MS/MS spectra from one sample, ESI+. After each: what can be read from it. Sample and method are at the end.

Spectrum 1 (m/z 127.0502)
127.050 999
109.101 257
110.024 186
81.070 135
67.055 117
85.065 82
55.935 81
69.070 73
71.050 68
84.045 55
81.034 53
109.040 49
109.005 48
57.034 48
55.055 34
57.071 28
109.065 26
Ion C5H7N2O2+, likely [M+H]+ of C5H6N2O2; structure open. Retention 2.5 min.

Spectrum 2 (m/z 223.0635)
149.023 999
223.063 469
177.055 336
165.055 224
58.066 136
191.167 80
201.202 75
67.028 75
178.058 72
Likely calcium adduct ion: CaC10H15O3+. A better scan would help confirm this. Retention 2.6 min.

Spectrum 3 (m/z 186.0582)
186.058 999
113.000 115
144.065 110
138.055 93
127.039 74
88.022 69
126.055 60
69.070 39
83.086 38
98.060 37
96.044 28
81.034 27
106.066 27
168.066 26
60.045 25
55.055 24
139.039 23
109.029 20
Precursor loses CH4S to 138.055. Low-mass fragments fit 126.055 C6H8NO2+, 109.029 C6H5O2+, 106.066 C7H8N+, 98.060 C5H8NO+, 96.044 C5H6NO+, 83.086 C6H11+, 81.034 C5H5O+, 69.070 C5H9+, 60.045 C2H6NO+, 55.055 C4H7+. Retention 2.6 min.

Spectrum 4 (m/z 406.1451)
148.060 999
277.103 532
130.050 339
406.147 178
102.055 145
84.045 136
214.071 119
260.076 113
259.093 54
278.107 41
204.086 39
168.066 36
Tentatively H-gamma-Glu-gamma-Glu-Glu-OH, NC(CCC(=O)NC(CCC(=O)NC(CCC(=O)O)C(=O)O)C(=O)O)C(=O)O (C15H23N3O10, [M+H]+). Class: Carboxylic acids and derivatives. Retention 2.5 min.
Possible structures for C15H23N3O10 [M+H]+ (probability): H-gamma-Glu-gamma-Glu-Glu-OH, NC(CCC(=O)NC(CCC(=O)NC(CCC(=O)O)C(=O)O)C(=O)O)C(=O)O (0.56) | H-Glu-Glu-Glu-OH, NC(CCC(=O)O)C(=O)NC(CCC(=O)O)C(=O)NC(CCC(=O)O)C(=O)O (0.06) | NC(CCC(=O)NC(CCC(=O)O)C(=O)NC(CCC(=O)O)C(=O)O)C(=O)O (0.05) | NC(CCC(=O)O)C(=O)NC(CCC(=O)NC(CCC(=O)O)C(=O)O)C(=O)O (0.03) | not listed (0.30)
Assigned peaks: 84.045: C4H6NO+ | 102.055: C4H8NO2+ | 130.050: C5H8NO3+ | 148.060: C5H10NO4+ | 214.071: C9H12NO5+ | 259.093: C10H15N2O6+ | 260.076: C10H14NO7+ | 277.103: C10H17N2O7+ | 406.147: C15H24N3O10+ precursor

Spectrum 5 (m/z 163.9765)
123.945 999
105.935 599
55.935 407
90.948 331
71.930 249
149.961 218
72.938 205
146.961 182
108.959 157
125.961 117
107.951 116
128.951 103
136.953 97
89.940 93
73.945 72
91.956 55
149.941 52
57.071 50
Reads as inorganic or metal-containing ion. Retention 2.5 min.

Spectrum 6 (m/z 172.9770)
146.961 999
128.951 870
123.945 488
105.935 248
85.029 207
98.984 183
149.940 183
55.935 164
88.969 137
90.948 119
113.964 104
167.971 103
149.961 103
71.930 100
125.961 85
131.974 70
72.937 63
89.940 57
Reads as inorganic or metal-containing ion. Retention 2.6 min.

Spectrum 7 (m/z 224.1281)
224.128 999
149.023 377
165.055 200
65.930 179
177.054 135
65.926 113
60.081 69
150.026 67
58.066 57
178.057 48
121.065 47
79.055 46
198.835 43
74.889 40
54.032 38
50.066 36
Best ion formula, uncertain: C12H18NO3+. The call may need more than this one scan. Retention 2.6 min.

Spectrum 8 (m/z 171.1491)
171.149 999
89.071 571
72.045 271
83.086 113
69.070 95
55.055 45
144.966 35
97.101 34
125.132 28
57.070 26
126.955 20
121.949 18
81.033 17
Tentatively 3-Cyclohexyl-1,1-dimethylurea, CN(C)C(=O)NC1CCCCC1 (C9H18N2O, [M+H]+). Retention 2.6 min.
Possible structures for C9H18N2O [M+H]+ (probability): 3-Cyclohexyl-1,1-dimethylurea, CN(C)C(=O)NC1CCCCC1 (0.61) | not listed (0.39)
Assigned peaks: 55.055: C4H7+ | 57.070: C4H9+ | 69.070: C5H9+ | 72.045: C3H6NO+ | 83.086: C6H11+ | 89.071: C3H9N2O+ | 97.101: C7H13+ | 171.149: C9H19N2O+ precursor

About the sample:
Organism or sample type: Pavona decussata
Mass spectrometer: ThermoTM Q-ExactiveTM mass spectrometer
Preparation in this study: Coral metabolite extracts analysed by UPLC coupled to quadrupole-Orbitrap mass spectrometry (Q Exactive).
Material: coral
Project: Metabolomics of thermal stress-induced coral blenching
